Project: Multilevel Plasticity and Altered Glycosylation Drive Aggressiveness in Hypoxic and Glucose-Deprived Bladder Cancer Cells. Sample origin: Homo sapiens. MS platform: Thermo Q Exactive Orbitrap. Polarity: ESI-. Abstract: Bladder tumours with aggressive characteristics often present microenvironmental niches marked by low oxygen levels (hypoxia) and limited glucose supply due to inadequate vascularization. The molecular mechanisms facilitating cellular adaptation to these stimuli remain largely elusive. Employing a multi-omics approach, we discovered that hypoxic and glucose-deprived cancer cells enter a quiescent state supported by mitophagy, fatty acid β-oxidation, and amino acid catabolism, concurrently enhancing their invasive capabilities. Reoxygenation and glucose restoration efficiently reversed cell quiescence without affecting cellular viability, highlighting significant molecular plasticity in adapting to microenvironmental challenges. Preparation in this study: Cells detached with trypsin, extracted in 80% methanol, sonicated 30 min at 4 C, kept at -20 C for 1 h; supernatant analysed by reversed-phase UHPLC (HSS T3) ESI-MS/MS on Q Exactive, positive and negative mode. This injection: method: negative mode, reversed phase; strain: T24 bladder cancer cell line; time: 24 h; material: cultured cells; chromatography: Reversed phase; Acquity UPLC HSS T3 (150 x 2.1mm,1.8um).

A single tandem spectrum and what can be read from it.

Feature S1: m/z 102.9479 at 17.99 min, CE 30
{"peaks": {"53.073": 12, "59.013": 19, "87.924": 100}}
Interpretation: Reads as inorganic or metal-containing ion. Estimated probability 0.80.
